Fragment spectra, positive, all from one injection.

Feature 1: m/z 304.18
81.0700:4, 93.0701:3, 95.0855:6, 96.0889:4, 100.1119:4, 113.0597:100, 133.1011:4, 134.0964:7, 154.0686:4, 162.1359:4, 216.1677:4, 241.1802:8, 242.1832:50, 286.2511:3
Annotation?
Small ions: 134.0964 C9H12N+, 113.0597 C6H9O2+, 95.0855 C7H11+. Retention time: 8.7 min.

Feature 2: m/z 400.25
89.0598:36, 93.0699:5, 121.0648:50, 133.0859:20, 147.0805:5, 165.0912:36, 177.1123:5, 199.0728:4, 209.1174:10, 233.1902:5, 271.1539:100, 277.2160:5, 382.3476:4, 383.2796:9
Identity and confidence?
Small ions: 133.0859 C6H13O3+, 121.0648 C8H9O+, 89.0598 C4H9O2+. Retention time: 10.4 min.

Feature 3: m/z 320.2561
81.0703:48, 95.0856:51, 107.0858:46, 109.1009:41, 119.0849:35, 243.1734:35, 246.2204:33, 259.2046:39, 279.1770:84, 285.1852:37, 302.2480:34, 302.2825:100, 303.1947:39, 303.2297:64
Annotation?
Small ions: 119.0849 C9H11+, 109.1009 C8H13+, 107.0858 C8H11+, 95.0856 C7H11+, 81.0703 C6H9+. Retention time: 10.5 min.

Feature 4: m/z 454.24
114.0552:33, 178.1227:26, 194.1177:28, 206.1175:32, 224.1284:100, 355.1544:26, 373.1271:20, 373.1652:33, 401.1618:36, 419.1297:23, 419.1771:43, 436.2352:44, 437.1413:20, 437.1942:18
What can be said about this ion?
Small ions: 114.0552 C5H8NO2+. Retention time: 5.1 min.

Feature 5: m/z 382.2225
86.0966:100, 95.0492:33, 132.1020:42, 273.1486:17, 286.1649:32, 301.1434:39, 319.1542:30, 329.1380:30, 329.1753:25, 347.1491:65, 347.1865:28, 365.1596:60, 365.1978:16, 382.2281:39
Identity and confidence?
Small ions: 132.1020 C6H14NO2+, 95.0492 C6H7O+, 86.0966 C5H12N+. Retention time: 5.9 min.

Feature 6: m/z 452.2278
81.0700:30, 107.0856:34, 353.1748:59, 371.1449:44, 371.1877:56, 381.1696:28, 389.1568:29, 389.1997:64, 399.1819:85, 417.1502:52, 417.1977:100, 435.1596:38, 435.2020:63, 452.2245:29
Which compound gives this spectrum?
Small ions: 107.0856 C8H11+, 81.0700 C6H9+. Retention time: 6.5 min.

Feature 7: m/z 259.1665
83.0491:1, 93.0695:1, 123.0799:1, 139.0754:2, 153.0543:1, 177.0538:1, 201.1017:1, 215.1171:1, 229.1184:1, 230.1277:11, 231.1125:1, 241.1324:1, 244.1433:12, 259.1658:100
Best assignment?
Small ions: 93.0695 C7H9+. Retention time: 2.6 min.

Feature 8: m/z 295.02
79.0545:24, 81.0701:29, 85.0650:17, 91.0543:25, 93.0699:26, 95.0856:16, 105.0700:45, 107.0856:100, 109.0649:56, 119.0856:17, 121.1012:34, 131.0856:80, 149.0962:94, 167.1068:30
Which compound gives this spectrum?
Small ions: 109.0649 C7H9O+, 93.0699 C7H9+, 91.0543 C7H7+, 85.0650 C5H9O+, 81.0701 C6H9+, 79.0545 C6H7+. Retention time: 8.7 min.

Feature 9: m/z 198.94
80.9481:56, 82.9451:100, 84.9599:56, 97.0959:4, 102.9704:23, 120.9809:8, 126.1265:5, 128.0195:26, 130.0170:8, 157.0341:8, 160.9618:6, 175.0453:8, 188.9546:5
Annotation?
Reads as inorganic or metal-containing ion. Retention time: 0.6 min.

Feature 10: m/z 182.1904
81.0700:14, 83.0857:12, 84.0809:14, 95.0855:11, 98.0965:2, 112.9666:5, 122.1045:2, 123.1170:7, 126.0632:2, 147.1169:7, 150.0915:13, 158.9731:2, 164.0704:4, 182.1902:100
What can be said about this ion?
Small ions: 123.1170 C9H15+, 98.0965 C6H12N+, 95.0855 C7H11+, 84.0809 C5H10N+, 83.0857 C6H11+, 81.0700 C6H9+. Retention time: 7.0 min.

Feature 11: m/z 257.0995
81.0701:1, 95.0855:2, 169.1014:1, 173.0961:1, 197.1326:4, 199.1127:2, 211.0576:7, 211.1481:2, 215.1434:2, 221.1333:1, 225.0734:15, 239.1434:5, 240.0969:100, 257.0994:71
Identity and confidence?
No annotation. Retention time: 9.7 min.

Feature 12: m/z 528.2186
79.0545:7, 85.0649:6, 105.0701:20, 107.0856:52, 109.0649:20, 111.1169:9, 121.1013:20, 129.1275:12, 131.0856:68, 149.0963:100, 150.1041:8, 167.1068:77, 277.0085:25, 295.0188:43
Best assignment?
Small ions: 149.0963 C10H13O+, 131.0856 C10H11+, 129.1275 C8H17O+, 121.1013 C9H13+, 111.1169 C8H15+, 109.0649 C7H9O+, 107.0856 C8H11+, 105.0701 C8H9+, 85.0649 C5H9O+, 79.0545 C6H7+. Retention time: 11.2 min.

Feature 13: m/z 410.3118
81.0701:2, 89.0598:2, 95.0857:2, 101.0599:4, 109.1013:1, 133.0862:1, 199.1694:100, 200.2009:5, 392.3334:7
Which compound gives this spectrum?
Not annotated. Retention time: 10.1 min.

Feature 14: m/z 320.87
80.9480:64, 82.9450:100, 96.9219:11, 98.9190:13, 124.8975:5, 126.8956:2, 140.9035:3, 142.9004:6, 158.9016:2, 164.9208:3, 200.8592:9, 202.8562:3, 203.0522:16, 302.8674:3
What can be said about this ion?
Reads as inorganic or metal-containing ion. Retention time: 0.6 min.

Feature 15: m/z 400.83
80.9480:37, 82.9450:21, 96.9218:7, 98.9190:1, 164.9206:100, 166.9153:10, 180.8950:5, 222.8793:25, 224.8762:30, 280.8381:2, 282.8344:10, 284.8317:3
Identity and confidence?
Reads as inorganic or metal-containing ion. Retention time: 0.6 min.

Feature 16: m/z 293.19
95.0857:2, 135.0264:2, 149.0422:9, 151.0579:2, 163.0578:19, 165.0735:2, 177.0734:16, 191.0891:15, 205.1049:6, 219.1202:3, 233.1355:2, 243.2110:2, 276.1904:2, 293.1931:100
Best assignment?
Small ions: 95.0857 C7H11+. Retention time: 10.6 min.

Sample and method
Source given for the study: environmental samples
Instrument: Q Exactive
Preparation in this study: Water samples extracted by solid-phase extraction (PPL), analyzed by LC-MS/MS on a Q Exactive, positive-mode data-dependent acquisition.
Extract: solid-phase extraction (PPL)
Setting: coral reef, Moorea
Material: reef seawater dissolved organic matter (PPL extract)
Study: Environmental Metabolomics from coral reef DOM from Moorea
